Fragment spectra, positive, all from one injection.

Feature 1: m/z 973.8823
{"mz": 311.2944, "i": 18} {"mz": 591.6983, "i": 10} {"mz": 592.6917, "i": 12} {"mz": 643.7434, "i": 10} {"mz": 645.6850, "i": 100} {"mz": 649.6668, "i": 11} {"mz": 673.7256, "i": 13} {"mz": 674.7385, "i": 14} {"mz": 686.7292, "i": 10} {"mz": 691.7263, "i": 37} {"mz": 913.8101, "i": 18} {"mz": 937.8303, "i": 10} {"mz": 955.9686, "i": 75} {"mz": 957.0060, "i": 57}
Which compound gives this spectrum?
Ion formula probably C61H117N2O6+. Another ion of the same compound would help confirm this. RT 72.7 min.

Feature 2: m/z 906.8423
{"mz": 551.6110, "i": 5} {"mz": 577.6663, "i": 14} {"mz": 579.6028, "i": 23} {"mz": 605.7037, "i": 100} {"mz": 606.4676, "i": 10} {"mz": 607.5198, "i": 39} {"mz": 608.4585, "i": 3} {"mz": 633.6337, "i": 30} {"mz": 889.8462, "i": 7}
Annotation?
Ion formula probably C57H112NO6+. A better scan would help confirm this. RT 72.5 min.

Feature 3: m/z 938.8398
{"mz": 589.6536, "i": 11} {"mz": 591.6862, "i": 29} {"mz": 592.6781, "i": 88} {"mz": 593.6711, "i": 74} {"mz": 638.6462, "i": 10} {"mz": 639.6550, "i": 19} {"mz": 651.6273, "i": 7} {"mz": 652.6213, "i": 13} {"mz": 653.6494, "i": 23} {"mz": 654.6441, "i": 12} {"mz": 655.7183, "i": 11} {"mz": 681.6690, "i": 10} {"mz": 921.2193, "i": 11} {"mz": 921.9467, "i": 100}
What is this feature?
Ion formula probably C61H110NO5+. What was isolated is the M+2 isotope of that ion. RT 72.2 min.

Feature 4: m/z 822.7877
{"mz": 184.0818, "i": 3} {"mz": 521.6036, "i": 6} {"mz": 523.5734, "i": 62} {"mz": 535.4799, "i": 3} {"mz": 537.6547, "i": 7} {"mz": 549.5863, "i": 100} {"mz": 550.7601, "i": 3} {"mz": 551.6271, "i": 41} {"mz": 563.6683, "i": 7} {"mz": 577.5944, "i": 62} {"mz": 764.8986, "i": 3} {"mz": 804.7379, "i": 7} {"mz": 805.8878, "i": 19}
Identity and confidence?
Ion formula probably C52H104NO5+. RT 72.1 min.

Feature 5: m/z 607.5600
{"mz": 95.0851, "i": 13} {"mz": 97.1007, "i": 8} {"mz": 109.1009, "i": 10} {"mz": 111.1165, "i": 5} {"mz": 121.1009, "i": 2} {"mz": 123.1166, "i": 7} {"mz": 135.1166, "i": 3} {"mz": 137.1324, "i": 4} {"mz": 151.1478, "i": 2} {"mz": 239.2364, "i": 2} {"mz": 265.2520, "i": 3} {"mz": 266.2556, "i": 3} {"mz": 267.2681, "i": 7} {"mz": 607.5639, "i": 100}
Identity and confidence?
Ion formula probably C39H75O4+. A better scan would help confirm this. Estimated probability 0.63. RT 72.7 min.
Peaks:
  607.5639 C39H75O4+ (precursor)
  267.2681 C18H35O+
  265.2520 C18H33O+
  239.2364 C16H31O+
  151.1478 C11H19+
  137.1324 C10H17+
  135.1166 C10H15+
  123.1166 C9H15+
  121.1009 C9H13+
  111.1165 C8H15+
  109.1009 C8H13+
  97.1007 C7H13+
  95.0851 C7H11+

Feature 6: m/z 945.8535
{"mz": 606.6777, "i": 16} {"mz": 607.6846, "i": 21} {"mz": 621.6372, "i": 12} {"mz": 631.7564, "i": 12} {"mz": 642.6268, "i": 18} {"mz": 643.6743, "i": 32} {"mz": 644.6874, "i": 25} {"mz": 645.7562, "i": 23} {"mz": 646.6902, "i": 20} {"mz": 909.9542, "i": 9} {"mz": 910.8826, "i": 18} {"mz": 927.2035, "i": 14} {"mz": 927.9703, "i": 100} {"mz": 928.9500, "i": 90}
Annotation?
Ion formula probably C59H113N2O6+. Another ion of the same compound would help confirm this. RT 71.9 min.

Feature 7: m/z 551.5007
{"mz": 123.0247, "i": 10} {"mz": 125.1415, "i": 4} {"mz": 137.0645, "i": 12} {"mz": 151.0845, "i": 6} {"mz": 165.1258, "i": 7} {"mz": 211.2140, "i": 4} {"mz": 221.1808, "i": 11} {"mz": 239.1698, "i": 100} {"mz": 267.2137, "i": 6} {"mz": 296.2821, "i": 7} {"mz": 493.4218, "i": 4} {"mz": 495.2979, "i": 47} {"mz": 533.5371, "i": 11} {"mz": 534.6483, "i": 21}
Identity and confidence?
Ion formula C35H67O4+; adduct and structure open. A better scan would help confirm this. RT 72.2 min.

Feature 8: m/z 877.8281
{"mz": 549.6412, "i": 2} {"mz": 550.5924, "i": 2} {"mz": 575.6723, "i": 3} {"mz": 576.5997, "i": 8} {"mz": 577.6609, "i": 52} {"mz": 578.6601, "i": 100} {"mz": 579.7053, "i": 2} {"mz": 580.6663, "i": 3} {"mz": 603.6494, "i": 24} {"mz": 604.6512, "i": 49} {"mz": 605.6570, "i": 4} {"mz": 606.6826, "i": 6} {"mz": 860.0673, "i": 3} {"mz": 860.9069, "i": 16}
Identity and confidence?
Ion formula probably C55H109N2O5+. Another ion of the same compound would help confirm this. Estimated probability 0.53. RT 72.6 min.
Peaks:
  578.6601 C40H84N+

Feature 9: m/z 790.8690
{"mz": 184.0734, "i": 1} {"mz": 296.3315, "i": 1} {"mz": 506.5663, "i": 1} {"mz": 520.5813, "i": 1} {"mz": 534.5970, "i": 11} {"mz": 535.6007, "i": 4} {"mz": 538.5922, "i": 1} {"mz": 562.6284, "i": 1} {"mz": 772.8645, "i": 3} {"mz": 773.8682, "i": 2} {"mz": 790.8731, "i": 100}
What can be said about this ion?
[M+H]+ of C54H111NO; a weak lead is N,N-dioctadecyloctadecan-1-amine oxide, CCCCCCCCCCCCCCCCCC[N+]([O-])(CCCCCCCCCCCCCCCCCC)CCCCCCCCCCCCCCCCCC or something close to it. Estimated probability 0.60. RT 72.6 min.
Peaks:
  790.8731 C54H112NO+ (precursor)
  772.8645 C54H110N+
  562.6284 C39H80N+
  538.5922 C36H76NO+
  534.5970 C37H76N+
  520.5813 C36H74N+
  506.5663 C35H72N+
  296.3315 C20H42N+
Candidates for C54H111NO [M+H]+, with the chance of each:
  N,N-dioctadecyloctadecan-1-amine oxide, CCCCCCCCCCCCCCCCCC[N+]([O-])(CCCCCCCCCCCCCCCCCC)CCCCCCCCCCCCCCCCCC 0.60
  none of these 0.40

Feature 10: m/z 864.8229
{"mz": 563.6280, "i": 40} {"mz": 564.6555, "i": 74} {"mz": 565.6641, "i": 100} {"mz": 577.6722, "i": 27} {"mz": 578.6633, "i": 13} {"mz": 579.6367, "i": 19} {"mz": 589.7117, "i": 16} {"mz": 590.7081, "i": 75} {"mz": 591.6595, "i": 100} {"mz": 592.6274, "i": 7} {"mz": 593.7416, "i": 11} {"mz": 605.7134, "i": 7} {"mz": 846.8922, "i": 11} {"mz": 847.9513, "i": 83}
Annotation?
Ion formula probably C55H108NO5+. What was isolated is the M+2 isotope of that ion. RT 72.5 min.

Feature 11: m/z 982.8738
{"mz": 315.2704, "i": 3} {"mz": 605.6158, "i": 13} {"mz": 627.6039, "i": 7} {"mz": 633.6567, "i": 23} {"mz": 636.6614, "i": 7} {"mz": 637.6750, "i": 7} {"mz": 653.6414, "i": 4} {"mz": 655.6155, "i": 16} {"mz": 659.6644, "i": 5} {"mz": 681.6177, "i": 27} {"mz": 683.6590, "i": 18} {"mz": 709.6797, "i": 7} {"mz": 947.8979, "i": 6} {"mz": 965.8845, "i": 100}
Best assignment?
Ion formula probably C63H116NO6+. RT 72.3 min.

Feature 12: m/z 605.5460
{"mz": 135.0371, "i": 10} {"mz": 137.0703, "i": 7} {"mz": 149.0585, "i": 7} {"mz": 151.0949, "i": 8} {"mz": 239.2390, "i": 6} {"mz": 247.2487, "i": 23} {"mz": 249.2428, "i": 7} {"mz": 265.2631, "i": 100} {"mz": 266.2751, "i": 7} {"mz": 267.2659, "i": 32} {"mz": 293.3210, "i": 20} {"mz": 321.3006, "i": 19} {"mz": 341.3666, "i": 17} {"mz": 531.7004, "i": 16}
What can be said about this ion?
Ion formula C39H73O4+; adduct and structure open. A better scan would help confirm this. RT 72.6 min.

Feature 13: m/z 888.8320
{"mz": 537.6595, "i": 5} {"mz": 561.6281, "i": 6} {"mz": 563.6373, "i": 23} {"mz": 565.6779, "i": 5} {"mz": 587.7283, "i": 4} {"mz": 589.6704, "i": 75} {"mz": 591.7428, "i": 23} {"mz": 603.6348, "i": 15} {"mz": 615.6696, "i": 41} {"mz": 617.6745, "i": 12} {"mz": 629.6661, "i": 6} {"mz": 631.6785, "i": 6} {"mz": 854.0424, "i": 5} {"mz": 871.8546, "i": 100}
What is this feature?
Ion formula probably C57H110NO5+. A better scan would help confirm this. RT 72.6 min.

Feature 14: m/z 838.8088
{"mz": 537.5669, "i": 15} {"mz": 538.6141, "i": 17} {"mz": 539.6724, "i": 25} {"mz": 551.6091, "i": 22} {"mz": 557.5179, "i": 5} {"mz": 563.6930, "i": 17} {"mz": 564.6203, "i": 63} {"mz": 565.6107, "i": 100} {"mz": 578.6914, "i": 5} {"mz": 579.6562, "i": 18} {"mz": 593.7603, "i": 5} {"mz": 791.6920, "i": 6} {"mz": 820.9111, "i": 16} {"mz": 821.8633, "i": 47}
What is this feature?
Ion formula probably C53H106NO5+. What was isolated is the M+2 isotope of that ion. RT 72.4 min.

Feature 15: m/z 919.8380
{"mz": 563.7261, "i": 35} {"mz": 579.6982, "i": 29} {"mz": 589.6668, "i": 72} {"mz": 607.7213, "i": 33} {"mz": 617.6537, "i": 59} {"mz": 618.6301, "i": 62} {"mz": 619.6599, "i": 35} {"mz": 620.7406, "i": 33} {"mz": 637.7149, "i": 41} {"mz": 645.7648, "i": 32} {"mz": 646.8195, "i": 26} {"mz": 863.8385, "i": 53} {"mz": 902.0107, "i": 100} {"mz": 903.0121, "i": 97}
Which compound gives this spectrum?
Ion formula probably C57H111N2O6+. Another ion of the same compound would help confirm this. RT 71.9 min.

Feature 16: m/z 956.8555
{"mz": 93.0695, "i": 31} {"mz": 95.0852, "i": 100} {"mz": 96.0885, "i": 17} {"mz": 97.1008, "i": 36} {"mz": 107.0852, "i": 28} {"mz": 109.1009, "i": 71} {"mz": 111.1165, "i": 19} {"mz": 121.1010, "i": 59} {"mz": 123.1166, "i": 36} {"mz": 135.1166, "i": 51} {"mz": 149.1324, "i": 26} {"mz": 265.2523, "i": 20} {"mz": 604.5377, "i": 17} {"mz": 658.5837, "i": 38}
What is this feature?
C61H114NO6+; most likely C61H110O6 as [M+NH4]+. No structure assigned. Class: Glycerolipids. Estimated probability 0.72. RT 72.1 min.
Peaks:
  265.2523 C18H33O+
  149.1324 C11H17+
  135.1166 C10H15+
  123.1166 C9H15+
  121.1010 C9H13+
  111.1165 C8H15+
  109.1009 C8H13+
  107.0852 C8H11+
  97.1008 C7H13+
  95.0852 C7H11+
  93.0695 C7H9+

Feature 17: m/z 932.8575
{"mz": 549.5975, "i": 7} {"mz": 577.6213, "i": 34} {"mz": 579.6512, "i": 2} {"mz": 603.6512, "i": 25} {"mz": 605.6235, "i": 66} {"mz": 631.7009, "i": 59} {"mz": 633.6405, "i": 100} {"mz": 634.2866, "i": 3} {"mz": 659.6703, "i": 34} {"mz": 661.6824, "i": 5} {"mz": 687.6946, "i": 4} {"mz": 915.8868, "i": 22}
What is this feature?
Ion formula probably C59H114NO6+. Estimated probability 0.76. RT 72.6 min.
Peaks:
  661.6824 C45H89O2+
  659.6703 C45H87O2+
  605.6235 C41H81O2+
  549.5975 C38H77O+

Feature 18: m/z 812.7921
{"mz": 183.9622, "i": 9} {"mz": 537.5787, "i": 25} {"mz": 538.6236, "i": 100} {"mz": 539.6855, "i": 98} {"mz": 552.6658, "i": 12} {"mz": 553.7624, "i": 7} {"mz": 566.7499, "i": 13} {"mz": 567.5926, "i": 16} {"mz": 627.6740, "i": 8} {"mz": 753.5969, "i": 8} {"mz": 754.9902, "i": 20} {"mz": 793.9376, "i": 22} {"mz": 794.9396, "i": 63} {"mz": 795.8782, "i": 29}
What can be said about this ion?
Ion formula probably C51H104NO5+. What was isolated is the M+2 isotope of that ion. RT 72.5 min.

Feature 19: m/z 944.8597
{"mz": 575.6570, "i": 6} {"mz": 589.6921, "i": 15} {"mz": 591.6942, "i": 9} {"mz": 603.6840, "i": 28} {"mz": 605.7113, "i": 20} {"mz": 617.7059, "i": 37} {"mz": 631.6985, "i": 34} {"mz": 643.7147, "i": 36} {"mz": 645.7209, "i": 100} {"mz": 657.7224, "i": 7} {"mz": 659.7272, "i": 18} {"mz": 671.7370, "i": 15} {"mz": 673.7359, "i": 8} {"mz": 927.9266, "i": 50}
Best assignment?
Ion formula probably C60H114NO6+. RT 72.4 min.

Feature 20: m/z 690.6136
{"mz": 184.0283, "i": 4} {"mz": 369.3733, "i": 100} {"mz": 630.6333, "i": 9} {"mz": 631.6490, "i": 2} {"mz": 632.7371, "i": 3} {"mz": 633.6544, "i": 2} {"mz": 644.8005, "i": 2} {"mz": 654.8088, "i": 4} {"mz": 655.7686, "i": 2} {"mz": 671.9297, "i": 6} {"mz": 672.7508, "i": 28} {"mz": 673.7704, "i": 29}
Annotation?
Tentatively the lipid CE 20:4 (C47H76O2, [M+NH4]+). A better scan would help confirm this. Estimated probability 0.69. RT 72.2 min.
Peaks:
  369.3733 C24H49O2+

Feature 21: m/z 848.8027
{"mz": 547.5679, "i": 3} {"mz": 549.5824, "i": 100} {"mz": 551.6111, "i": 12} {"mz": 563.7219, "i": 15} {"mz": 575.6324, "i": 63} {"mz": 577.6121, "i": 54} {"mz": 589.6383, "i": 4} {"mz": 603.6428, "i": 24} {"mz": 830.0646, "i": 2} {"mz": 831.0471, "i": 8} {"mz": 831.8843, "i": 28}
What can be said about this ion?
Ion formula probably C54H106NO5+. Estimated probability 0.55. RT 72.1 min.
Peaks:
  603.6428 C42H83O+
  551.6111 C38H79O+

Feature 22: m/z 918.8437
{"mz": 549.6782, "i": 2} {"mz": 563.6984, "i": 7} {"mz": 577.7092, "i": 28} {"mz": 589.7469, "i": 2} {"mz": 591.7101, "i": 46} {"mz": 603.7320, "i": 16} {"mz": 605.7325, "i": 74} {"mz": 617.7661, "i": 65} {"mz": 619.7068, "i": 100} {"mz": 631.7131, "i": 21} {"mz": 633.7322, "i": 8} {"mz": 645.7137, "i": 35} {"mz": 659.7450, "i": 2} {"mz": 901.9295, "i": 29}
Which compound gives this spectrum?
Ion formula C58H112NO6+; adduct and structure open. A better scan would help confirm this. RT 72.2 min.

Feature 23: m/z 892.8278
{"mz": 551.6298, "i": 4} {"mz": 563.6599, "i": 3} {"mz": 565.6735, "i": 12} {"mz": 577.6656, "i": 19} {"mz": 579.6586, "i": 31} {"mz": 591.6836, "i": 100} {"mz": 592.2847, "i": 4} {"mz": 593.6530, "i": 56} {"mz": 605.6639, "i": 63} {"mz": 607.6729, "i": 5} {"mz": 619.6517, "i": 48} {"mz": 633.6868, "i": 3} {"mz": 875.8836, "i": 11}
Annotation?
Ion formula probably C56H110NO6+. A better scan would help confirm this. RT 72.2 min.

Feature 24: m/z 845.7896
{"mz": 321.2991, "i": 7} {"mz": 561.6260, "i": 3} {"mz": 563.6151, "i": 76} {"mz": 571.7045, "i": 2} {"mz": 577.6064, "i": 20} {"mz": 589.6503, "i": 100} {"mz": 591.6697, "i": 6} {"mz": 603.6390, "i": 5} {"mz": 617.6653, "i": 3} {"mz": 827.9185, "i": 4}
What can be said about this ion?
Ion formula probably C55H105O5+. A better scan would help confirm this. RT 72.5 min.

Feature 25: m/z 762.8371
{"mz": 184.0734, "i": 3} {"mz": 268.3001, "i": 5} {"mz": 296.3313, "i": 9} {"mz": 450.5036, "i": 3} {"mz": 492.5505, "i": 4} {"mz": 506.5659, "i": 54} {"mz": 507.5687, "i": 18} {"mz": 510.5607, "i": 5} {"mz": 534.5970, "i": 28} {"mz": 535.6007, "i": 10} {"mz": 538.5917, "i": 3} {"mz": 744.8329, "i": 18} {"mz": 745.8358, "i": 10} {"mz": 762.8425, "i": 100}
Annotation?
[M]+ of C52H108NO; a weak lead is hexadecyl-hydroxy-dioctadecylazanium, CCCCCCCCCCCCCCCCCC[N+](O)(CCCCCCCCCCCCCCCC)CCCCCCCCCCCCCCCCCC or something close to it. Estimated probability 0.67. RT 72.0 min.
Peaks:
  762.8425 C52H108NO+ (precursor)
  744.8329 C52H106N+
  538.5917 C36H76NO+
  534.5970 C37H76N+
  510.5607 C34H72NO+
  506.5659 C35H72N+
  492.5505 C34H70N+
  450.5036 C31H64N+
  296.3313 C20H42N+
  268.3001 C18H38N+
Candidates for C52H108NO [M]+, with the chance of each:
  hexadecyl-hydroxy-dioctadecylazanium, CCCCCCCCCCCCCCCCCC[N+](O)(CCCCCCCCCCCCCCCC)CCCCCCCCCCCCCCCCCC 0.67
  none of these 0.33

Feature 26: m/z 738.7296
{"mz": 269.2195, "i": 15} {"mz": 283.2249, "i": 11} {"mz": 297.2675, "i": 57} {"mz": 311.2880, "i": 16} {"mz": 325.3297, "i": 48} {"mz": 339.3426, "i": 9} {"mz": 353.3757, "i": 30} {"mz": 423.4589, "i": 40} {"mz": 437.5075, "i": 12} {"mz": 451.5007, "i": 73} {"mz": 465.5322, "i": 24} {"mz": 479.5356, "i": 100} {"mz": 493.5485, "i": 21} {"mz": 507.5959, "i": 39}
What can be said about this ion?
Ion formula probably C47H96NO4+. RT 72.3 min.

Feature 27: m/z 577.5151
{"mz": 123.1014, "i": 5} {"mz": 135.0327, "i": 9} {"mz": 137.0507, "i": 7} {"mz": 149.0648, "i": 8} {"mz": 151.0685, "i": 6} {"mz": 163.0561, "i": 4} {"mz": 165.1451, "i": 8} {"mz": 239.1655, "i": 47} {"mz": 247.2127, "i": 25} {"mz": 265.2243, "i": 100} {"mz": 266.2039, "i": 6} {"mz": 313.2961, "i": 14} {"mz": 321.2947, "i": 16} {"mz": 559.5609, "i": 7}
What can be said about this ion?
Ion formula probably C37H69O4+. A better scan would help confirm this. RT 72.5 min.

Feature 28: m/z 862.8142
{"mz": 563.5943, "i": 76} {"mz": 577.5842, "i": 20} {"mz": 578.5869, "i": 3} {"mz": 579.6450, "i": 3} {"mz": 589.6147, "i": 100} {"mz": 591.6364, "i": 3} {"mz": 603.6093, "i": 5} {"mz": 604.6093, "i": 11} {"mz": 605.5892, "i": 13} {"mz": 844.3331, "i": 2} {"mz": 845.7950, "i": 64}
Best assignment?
Ion formula probably C55H108NO5+. A better scan would help confirm this. Estimated probability 0.70. RT 72.3 min.
Peaks:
  845.7950 C55H105O5+
  603.6093 C41H79O2+

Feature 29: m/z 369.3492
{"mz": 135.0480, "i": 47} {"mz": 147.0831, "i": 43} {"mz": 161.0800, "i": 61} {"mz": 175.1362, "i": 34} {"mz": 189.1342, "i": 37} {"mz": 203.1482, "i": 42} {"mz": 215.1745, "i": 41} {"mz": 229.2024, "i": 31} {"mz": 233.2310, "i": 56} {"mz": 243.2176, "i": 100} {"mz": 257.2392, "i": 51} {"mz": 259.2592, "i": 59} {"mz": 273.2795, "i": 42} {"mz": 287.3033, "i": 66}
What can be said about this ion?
Ion formula probably C27H45+. A better scan would help confirm this. Some main peaks are unassigned, so the spectrum may be mixed. RT 72.2 min.

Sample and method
Species: Homo sapiens
Mass spectrometer: LTQ Orbitrap Velos
Material: Calu-3 2B4 cells
Time: 12 hours
Treatment: icMERS-CoV infection
Method: lipidomics, positive mode
Study: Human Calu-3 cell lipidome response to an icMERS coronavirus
